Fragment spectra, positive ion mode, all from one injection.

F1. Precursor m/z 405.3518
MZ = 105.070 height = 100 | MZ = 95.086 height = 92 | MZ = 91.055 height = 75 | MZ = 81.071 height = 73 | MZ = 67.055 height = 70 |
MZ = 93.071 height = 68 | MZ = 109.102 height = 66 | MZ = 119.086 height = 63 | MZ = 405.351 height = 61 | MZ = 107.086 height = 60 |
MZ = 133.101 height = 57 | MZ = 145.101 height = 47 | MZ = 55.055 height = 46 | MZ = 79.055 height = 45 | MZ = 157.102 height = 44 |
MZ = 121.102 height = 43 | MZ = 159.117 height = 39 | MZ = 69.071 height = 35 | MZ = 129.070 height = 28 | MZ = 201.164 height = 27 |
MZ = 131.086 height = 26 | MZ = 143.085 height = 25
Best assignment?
Tentative formulas, best first: C30H45+ (79% of fragment height). Assuming C30H45+: fragment formulas: 159.117 C12H15+, 157.102 C12H13+, 145.101 C11H13+, 143.085 C11H11+, 133.101 C10H13+, 131.086 C10H11+, 129.070 C10H9+, 121.102 C9H13+, 119.086 C9H11+, 109.102 C8H13+, 107.086 C8H11+, 105.070 C8H9+, 95.086 C7H11+, 93.071 C7H9+, 91.055 C7H7+, 81.071 C6H9+, 79.055 C6H7+, 69.071 C5H9+, 67.055 C5H7+, 55.055 C4H7+. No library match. RT 620 s. Energy setting: 60.

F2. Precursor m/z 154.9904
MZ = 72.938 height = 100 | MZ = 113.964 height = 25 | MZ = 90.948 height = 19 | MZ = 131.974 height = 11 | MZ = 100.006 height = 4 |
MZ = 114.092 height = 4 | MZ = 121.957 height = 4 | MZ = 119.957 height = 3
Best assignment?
Reads as inorganic or metal-containing ion. Confidence 0.80. RT 622 s. Energy setting: 60.

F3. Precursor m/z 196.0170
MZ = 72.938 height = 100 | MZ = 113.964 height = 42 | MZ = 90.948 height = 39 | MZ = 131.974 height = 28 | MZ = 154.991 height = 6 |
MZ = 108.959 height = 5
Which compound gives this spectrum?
Reads as inorganic or metal-containing ion. Confidence 0.80. RT 624 s. Energy setting: 60.

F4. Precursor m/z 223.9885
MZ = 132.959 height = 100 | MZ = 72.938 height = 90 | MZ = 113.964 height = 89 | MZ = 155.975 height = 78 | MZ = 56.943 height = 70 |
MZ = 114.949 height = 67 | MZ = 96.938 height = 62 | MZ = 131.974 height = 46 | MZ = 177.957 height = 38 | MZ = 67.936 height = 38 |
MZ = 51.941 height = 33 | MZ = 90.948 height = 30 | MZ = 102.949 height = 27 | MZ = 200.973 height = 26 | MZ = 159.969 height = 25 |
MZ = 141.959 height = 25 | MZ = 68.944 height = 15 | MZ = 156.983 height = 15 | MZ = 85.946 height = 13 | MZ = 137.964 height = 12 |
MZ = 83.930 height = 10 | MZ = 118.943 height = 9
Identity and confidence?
Reads as inorganic or metal-containing ion. Confidence 0.80. RT 624 s. Energy setting: 60.

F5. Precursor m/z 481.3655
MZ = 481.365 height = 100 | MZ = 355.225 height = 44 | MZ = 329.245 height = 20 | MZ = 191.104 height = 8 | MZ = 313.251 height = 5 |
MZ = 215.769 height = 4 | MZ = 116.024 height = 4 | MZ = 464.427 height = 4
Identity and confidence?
Ion formula probably C30H50NaO3+. A better scan would help confirm this. RT 626 s. Energy setting: 60.

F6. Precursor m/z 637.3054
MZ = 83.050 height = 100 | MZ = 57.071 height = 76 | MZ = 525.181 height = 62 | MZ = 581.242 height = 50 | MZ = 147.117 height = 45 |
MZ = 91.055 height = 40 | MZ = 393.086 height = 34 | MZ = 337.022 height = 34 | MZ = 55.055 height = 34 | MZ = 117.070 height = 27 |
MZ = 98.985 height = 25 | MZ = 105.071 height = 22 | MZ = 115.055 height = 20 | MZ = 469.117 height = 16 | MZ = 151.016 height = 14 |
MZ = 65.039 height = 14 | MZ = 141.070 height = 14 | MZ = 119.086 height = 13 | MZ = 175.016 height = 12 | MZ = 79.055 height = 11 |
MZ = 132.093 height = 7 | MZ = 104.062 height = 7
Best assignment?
Ion formula probably C33H51O8P2+. Confidence 0.66. RT 626 s. Energy setting: 60.
Assigned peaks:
m/z 55.055 C4H7+
m/z 57.071 C4H9+
m/z 65.039 C5H5+
m/z 79.055 C6H7+
m/z 83.050 C5H7O+
m/z 91.055 C7H7+
m/z 98.985 H4O4P+
m/z 105.071 C8H9+
m/z 115.055 C9H7+
m/z 117.070 C9H9+
m/z 119.086 C9H11+
m/z 141.070 C11H9+
m/z 147.117 C11H15+
m/z 151.016 C4H8O4P+
m/z 175.016 C6H8O4P+
m/z 525.181 C25H35O8P2+
Possible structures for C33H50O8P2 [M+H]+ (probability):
CC(C)(C)c1ccc(OP2(=O)OCC3(CO2)COP(=O)(Oc2ccc(C(C)(C)C)cc2C(C)(C)C)OC3)c(C(C)(C)C)c1 0.49
none of these 0.51

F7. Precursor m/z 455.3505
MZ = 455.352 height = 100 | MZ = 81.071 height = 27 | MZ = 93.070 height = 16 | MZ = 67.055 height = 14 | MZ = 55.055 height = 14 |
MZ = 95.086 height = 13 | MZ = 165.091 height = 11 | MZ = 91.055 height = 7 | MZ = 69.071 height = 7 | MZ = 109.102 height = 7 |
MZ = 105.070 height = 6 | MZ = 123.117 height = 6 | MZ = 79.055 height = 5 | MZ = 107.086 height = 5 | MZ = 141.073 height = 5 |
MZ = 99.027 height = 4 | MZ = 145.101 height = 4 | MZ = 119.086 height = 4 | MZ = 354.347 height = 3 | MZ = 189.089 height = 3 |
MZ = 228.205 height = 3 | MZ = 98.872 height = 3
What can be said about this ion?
Low-mass fragments fit 123.117 C9H15+, 119.086 C9H11+, 109.102 C8H13+, 107.086 C8H11+, 105.070 C8H9+, 95.086 C7H11+, 93.070 C7H9+, 91.055 C7H7+, 81.071 C6H9+, 79.055 C6H7+, 67.055 C5H7+, 55.055 C4H7+. Often a marker: 91.055 (benzyl or tropylium); isomers are possible. Tentative formulas, best first: C28H48NaO3+ (71% of fragment height). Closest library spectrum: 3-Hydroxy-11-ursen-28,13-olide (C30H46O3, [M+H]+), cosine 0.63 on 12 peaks; too weak to name it. RT 628 s. Energy setting: 60.

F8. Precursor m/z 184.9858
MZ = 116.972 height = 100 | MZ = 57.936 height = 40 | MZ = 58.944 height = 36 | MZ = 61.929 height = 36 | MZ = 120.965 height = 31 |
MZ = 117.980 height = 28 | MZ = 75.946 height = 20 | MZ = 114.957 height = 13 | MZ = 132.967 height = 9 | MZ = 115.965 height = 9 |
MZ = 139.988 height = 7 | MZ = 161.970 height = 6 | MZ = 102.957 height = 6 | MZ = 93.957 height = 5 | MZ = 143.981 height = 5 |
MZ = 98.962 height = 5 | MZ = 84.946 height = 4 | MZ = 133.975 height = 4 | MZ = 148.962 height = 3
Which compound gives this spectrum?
Reads as inorganic or metal-containing ion. Confidence 0.80. RT 630 s. Energy setting: 60.

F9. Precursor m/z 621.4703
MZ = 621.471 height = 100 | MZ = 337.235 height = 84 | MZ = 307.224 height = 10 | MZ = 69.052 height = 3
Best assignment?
Ion formula probably C35H66NaO7+. RT 639 s. Energy setting: 60.

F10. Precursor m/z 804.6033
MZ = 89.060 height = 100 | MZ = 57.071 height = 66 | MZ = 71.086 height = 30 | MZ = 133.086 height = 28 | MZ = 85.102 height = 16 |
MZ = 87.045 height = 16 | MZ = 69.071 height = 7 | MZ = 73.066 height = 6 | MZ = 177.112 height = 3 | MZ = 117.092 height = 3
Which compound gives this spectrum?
Tentatively CCCCCCCCCCCCCCOCCOCCOCCOCCOCCOCCOCCOCCOCCOCCOCCOCCOCCO or a related isomer (C40H82O14, [M+NH4]+). Confidence 0.51. RT 647 s. Energy setting: 60.
Assigned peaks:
m/z 57.071 C4H9+
m/z 69.071 C5H9+
m/z 71.086 C5H11+
m/z 73.066 C4H9O+
m/z 85.102 C6H13+
m/z 87.045 C4H7O2+
m/z 89.060 C4H9O2+
m/z 133.086 C6H13O3+
Possible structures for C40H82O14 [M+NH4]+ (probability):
CCCCCCCCCCCCCCOCCOCCOCCOCCOCCOCCOCCOCCOCCOCCOCCOCCOCCO 0.51
none of these 0.49

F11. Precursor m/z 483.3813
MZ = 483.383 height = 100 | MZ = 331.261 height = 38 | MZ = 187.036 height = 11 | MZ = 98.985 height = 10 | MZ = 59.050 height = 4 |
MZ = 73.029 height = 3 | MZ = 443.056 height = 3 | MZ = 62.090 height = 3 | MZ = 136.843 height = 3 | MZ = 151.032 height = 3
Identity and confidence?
Low-mass fragments fit 73.029 C3H5O2+, 59.050 C3H7O+. No formula scored well. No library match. RT 650 s. Energy setting: 60.

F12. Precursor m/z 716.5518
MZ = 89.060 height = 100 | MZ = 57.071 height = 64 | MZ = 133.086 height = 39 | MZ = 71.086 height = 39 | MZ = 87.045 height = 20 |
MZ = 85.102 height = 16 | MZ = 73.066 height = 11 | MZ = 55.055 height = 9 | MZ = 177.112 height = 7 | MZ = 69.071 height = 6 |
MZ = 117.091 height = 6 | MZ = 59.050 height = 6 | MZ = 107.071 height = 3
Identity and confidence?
Tentatively CCCCCCCCCCCCCCOCCOCCOCCOCCOCCOCCOCCOCCOCCOCCOCCO or a related isomer (C36H74O12, [M+NH4]+). Confidence 0.57. RT 652 s. Energy setting: 60.
Assigned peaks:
m/z 55.055 C4H7+
m/z 57.071 C4H9+
m/z 59.050 C3H7O+
m/z 69.071 C5H9+
m/z 71.086 C5H11+
m/z 73.066 C4H9O+
m/z 85.102 C6H13+
m/z 87.045 C4H7O2+
m/z 89.060 C4H9O2+
m/z 117.091 C6H13O2+
m/z 133.086 C6H13O3+
Possible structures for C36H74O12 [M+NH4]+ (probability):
CCCCCCCCCCCCCCOCCOCCOCCOCCOCCOCCOCCOCCOCCOCCOCCO 0.57
none of these 0.43

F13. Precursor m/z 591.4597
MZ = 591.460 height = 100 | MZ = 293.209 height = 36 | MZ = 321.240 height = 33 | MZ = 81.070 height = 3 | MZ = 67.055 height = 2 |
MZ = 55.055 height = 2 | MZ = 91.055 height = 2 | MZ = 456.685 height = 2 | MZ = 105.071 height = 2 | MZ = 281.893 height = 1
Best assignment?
Ion formula probably C34H64NaO6+. Another ion of the same compound would help confirm this. RT 652 s. Energy setting: 60.

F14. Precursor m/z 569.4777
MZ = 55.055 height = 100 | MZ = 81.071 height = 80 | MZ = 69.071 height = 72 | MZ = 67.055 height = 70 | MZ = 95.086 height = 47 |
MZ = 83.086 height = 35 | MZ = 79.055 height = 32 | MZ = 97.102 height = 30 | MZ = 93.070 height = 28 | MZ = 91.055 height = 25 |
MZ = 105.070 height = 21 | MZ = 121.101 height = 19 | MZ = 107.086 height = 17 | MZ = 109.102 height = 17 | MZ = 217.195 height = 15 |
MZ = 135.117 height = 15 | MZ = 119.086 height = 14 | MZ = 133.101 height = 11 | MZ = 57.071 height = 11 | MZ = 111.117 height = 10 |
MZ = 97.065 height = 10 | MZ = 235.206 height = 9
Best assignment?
Ion formula probably C34H65O6+. A better scan would help confirm this. Confidence 0.83. RT 652 s. Energy setting: 60.
Assigned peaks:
m/z 55.055 C4H7+
m/z 57.071 C4H9+
m/z 67.055 C5H7+
m/z 69.071 C5H9+
m/z 79.055 C6H7+
m/z 81.071 C6H9+
m/z 83.086 C6H11+
m/z 91.055 C7H7+
m/z 93.070 C7H9+
m/z 95.086 C7H11+
m/z 97.065 C6H9O+
m/z 97.102 C7H13+
m/z 105.070 C8H9+
m/z 107.086 C8H11+
m/z 109.102 C8H13+
m/z 111.117 C8H15+
m/z 119.086 C9H11+
m/z 121.101 C9H13+
m/z 133.101 C10H13+
m/z 135.117 C10H15+

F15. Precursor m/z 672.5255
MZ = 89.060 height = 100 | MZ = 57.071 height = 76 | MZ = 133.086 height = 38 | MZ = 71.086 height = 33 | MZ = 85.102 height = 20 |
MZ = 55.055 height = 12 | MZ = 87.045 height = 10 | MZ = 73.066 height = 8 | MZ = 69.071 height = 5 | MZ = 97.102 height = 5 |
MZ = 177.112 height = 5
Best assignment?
Tentatively CCCCCCCCCCCCCCOCCOCCOCCOCCOCCOCCOCCOCCOCCOCCO or a related isomer (C34H70O11, [M+NH4]+). Confidence 0.60. RT 654 s. Energy setting: 60.
Assigned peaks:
m/z 55.055 C4H7+
m/z 57.071 C4H9+
m/z 69.071 C5H9+
m/z 71.086 C5H11+
m/z 73.066 C4H9O+
m/z 85.102 C6H13+
m/z 87.045 C4H7O2+
m/z 89.060 C4H9O2+
m/z 97.102 C7H13+
m/z 133.086 C6H13O3+
Possible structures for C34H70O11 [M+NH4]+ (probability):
CCCCCCCCCCCCCCOCCOCCOCCOCCOCCOCCOCCOCCOCCOCCO 0.60
none of these 0.40

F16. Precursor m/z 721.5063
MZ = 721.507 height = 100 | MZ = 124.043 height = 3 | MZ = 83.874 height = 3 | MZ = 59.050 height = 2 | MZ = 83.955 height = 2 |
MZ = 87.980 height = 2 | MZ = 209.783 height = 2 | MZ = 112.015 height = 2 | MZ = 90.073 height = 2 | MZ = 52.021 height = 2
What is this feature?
Ion formula C36H74NaO12+; adduct and structure open. Another ion of the same compound would help confirm this. RT 654 s. Energy setting: 60.

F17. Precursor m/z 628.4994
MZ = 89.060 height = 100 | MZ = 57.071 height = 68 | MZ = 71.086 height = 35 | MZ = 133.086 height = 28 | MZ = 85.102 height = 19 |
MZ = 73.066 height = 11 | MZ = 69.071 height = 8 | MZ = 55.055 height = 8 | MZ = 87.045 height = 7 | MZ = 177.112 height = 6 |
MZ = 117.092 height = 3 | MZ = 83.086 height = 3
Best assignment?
Tentatively CCCCCCCCCCCCCCOCCOCCOCCOCCOCCOCCOCCOCCOCCO or a related isomer (C32H66O10, [M+NH4]+). Confidence 0.55. RT 656 s. Energy setting: 60.
Assigned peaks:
m/z 55.055 C4H7+
m/z 57.071 C4H9+
m/z 69.071 C5H9+
m/z 71.086 C5H11+
m/z 73.066 C4H9O+
m/z 85.102 C6H13+
m/z 87.045 C4H7O2+
m/z 89.060 C4H9O2+
m/z 133.086 C6H13O3+
m/z 177.112 C8H17O4+
Possible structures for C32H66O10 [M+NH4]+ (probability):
CCCCCCCCCCCCCCOCCOCCOCCOCCOCCOCCOCCOCCOCCO 0.55
CCCCCCCCCCCCOCCCCOCCOCCOCCOCCOCCOCCOCCOCCO 0.03
none of these 0.42

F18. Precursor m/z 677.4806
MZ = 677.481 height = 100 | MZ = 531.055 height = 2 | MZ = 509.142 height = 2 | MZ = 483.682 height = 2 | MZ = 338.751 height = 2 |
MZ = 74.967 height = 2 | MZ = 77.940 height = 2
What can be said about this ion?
Ion formula C34H70NaO11+; adduct and structure open. Another ion of the same compound would help confirm this. RT 656 s. Energy setting: 60.

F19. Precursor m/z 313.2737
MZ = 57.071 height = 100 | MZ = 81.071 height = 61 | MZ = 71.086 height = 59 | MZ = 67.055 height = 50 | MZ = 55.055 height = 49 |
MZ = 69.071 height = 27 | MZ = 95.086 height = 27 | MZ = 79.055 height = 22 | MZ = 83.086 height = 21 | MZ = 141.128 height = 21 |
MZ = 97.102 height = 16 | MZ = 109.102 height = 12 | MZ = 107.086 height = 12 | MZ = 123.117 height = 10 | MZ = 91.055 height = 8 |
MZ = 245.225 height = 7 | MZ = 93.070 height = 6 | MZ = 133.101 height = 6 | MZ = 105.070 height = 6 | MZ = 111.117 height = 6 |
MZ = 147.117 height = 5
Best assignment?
Likely formula C19H36O3 ([M+H]+, ion C19H37O3+). Class: Fatty Acyls. Confidence 0.84. RT 658 s. Energy setting: 60.
Assigned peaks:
m/z 55.055 C4H7+
m/z 57.071 C4H9+
m/z 67.055 C5H7+
m/z 69.071 C5H9+
m/z 71.086 C5H11+
m/z 79.055 C6H7+
m/z 81.071 C6H9+
m/z 83.086 C6H11+
m/z 91.055 C7H7+
m/z 93.070 C7H9+
m/z 95.086 C7H11+
m/z 97.102 C7H13+
m/z 105.070 C8H9+
m/z 107.086 C8H11+
m/z 109.102 C8H13+
m/z 111.117 C8H15+
m/z 123.117 C9H15+
m/z 133.101 C10H13+
m/z 141.128 C9H17O+
m/z 147.117 C11H15+
Possible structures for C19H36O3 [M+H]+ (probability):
Methyl 10-oxooctadecanoate, CCCCCCCCC(=O)CCCCCCCCC(=O)OC 0.10
none of these 0.90

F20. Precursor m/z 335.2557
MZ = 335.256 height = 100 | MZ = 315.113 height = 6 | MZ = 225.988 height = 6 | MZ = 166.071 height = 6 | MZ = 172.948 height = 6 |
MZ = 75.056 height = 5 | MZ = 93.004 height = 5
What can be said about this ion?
Ion formula C19H36NaO3+; adduct and structure open. Another ion of the same compound would help confirm this. RT 660 s. Energy setting: 60.

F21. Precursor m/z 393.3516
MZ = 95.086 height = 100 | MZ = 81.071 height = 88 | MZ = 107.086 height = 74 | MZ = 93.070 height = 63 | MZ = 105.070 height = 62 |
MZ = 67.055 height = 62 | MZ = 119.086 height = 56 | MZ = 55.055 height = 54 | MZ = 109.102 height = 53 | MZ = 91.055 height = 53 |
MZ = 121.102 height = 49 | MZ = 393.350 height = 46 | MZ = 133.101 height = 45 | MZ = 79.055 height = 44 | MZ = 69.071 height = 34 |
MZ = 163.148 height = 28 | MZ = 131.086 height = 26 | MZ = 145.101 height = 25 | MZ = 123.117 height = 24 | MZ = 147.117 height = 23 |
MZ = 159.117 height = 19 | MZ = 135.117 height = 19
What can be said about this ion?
Ion formula probably C29H45+. Confidence 0.74. RT 662 s. Energy setting: 60.
Assigned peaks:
m/z 55.055 C4H7+
m/z 67.055 C5H7+
m/z 69.071 C5H9+
m/z 79.055 C6H7+
m/z 81.071 C6H9+
m/z 91.055 C7H7+
m/z 93.070 C7H9+
m/z 95.086 C7H11+
m/z 105.070 C8H9+
m/z 107.086 C8H11+
m/z 109.102 C8H13+
m/z 119.086 C9H11+
m/z 121.102 C9H13+
m/z 123.117 C9H15+
m/z 131.086 C10H11+
m/z 133.101 C10H13+
m/z 135.117 C10H15+
m/z 145.101 C11H13+
m/z 147.117 C11H15+
m/z 159.117 C12H15+
m/z 163.148 C12H19+
m/z 393.350 C29H45+ precursor

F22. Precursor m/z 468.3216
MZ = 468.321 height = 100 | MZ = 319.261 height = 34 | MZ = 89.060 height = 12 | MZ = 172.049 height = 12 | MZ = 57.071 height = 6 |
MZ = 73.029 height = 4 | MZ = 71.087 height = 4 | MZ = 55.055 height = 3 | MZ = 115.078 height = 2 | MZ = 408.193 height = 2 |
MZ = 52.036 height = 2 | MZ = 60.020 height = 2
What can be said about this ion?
Low-mass fragments fit 89.060 C4H9O2+, 73.029 C3H5O2+. Often a marker: 89.060 (polyethylene glycol unit); isomers are possible. No formula scored well. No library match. RT 667 s. Energy setting: 60.

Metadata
Instrument: Thermo Q Exactive Orbitrap
Preparation in this study: Feces (100 mg) extracted with 75% methanol, sonicated, centrifuged and filtered; reversed-phase UPLC HSS T3 column, Thermo Q Exactive Orbitrap.
This injection: run type: pooled QC; duration: 2 weeks; chromatography: Reversed phase; ACQUITY UPLC HSS T3 (100 x 2.1mm, 1.8um); material: Feces
Project: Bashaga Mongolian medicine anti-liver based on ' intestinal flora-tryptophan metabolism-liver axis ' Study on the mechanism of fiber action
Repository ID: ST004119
